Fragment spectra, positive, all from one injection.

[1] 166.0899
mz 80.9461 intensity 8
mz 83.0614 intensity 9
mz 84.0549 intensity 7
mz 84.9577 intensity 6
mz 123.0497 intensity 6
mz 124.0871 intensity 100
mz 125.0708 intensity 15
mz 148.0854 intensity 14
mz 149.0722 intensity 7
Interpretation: No confident formula. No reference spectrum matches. Elutes at 7.2 min.

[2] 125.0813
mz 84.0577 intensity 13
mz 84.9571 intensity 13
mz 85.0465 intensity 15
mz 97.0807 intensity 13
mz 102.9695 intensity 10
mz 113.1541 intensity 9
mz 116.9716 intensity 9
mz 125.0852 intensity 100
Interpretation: Best ion formula, uncertain: C5H9N4+. A better scan would help confirm this. Elutes at 7.2 min.

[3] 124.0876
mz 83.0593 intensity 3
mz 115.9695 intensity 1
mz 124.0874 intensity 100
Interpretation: Best ion formula, uncertain: C6H10N3+. (p = 0.51). Elutes at 7.8 min.
Fragment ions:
  83.0593 C4H7N2+ (loss of C2H3N)
  124.0874 C6H10N3+ precursor

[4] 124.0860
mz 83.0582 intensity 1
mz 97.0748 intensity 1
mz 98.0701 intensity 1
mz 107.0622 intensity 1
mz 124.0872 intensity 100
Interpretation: Best ion formula, uncertain: C6H10N3+. A better scan would help confirm this. (p = 0.73). Elutes at 7.7 min.
Fragment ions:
  97.0748 C5H9N2+ (loss of HCN)
  98.0701 C4H8N3+ (loss of C2H2)
  124.0872 C6H10N3+ precursor

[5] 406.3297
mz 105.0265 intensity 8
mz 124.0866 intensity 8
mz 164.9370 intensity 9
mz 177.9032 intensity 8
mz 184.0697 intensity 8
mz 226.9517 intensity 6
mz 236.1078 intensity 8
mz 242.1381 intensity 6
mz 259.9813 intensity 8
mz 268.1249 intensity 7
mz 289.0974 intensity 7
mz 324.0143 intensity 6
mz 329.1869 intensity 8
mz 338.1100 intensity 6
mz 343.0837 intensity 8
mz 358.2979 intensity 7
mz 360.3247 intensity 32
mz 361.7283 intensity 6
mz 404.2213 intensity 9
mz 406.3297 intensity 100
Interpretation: Best ion formula, uncertain: C25H44NO3+. A better scan would help confirm this. Elutes at 7.6 min.

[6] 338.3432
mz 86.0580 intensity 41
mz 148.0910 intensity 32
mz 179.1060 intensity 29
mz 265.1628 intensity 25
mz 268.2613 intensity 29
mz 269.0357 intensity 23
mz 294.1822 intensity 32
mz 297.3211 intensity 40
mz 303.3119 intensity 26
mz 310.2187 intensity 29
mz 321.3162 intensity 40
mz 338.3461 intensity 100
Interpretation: Best ion formula, uncertain: C22H44NO+. A better scan would help confirm this. Elutes at 7.6 min.

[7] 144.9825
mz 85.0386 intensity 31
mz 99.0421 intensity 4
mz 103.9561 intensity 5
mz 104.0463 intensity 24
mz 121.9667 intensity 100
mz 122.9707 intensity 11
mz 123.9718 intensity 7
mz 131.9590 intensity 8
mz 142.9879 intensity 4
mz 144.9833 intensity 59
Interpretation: Best ion formula, uncertain: C5H2N2NaS+. A better scan would help confirm this. Much of the strong signal is not assigned to this ion. Elutes at 7.9 min.

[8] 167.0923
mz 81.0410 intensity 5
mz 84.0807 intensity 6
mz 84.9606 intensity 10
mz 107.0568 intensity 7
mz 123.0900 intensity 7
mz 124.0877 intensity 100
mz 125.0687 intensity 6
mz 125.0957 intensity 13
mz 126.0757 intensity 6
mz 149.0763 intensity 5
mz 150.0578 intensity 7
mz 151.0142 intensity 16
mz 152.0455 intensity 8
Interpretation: Best ion formula, uncertain: C7H11N4O+. A better scan would help confirm this. (p = 0.51). Elutes at 7.6 min.
Possible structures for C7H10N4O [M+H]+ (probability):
  (2,6-dimethylpyrimidin-4-yl)urea, Cc1cc(NC(N)=O)nc(C)n1, p=11%
  something else, p=89%
Fragment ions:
  84.0807 C5H10N+ (loss of C2HN3O)
  124.0877 C6H10N3+ (loss of HNCO)

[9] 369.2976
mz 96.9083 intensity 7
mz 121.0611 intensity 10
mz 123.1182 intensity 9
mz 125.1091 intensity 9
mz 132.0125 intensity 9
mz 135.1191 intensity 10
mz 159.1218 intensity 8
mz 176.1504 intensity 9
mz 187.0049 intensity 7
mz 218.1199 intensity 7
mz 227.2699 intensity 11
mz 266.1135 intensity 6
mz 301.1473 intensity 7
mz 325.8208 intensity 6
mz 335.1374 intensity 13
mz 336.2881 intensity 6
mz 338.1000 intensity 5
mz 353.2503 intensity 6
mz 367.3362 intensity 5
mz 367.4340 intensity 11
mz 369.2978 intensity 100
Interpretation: Best ion formula, uncertain: C22H41O4+. A better scan would help confirm this. Elutes at 7.2 min.

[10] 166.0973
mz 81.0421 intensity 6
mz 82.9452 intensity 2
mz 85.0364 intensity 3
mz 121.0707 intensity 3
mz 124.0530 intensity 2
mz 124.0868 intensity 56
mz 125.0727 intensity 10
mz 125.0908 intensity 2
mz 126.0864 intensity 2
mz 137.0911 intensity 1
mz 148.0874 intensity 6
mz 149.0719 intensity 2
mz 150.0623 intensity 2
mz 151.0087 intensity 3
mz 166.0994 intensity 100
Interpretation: Losses from the precursor: H2O to 148.0874, C2H2O to 124.0868. Tentative formulas, best first: C8H12N3O+ (score 0.78, explains 37%). Top candidate: [M+H]+ of C8H11N3O. If C8H12N3O+: fragment formulas: 148.0874 C8H10N3+, 124.0868 C6H10N3+. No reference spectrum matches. Elutes at 7.8 min.

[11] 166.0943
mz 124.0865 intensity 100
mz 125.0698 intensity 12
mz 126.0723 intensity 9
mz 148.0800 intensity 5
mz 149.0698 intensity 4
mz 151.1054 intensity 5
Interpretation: Tentative formulas, best first: C6H13N3NaO+ (score 0.20, explains 68%). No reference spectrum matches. Elutes at 7.4 min.

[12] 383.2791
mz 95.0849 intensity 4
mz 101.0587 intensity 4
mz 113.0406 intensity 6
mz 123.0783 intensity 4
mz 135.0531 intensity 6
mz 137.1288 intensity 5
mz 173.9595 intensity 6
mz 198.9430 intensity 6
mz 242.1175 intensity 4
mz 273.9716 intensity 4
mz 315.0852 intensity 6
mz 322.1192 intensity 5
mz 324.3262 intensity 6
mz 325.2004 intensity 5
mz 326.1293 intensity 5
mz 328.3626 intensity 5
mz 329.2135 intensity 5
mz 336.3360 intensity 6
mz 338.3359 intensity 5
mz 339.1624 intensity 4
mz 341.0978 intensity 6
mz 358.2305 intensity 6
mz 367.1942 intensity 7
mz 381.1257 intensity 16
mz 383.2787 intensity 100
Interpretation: Best ion formula, uncertain: C22H39O5+. A better scan would help confirm this. Elutes at 7.2 min.

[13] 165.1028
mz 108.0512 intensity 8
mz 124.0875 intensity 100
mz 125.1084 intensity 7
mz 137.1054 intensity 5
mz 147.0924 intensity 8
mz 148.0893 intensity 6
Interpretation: Low-mass fragments fit 125.1084 C7H13N2+. Tentative formulas, best first: C9H13N2O+ (score 0.86, explains 67%). Top candidate: [M+H]+ of C9H12N2O. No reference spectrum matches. Elutes at 7.3 min.

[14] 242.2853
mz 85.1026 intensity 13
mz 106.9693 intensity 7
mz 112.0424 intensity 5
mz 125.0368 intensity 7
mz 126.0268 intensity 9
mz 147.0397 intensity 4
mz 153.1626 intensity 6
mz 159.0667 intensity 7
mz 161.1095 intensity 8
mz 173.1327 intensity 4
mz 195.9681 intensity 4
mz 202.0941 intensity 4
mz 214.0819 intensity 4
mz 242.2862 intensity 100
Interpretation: Best ion formula, uncertain: C16H36N+. Elutes at 7.8 min.

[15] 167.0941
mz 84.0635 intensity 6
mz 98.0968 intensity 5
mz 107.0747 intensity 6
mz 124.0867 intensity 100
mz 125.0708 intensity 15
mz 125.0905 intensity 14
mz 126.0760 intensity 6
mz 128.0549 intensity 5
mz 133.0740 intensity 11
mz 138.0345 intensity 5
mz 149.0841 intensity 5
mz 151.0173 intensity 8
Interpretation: Tentative formulas, best first: C7H11N4O+ (score 0.18, explains 35%). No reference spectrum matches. Elutes at 7.5 min.

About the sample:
Acquired on: impact
Run type: blank
Method: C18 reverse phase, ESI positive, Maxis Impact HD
Data set: Malawi Legume Study
Keywords: Stool, metabolomics
MassIVE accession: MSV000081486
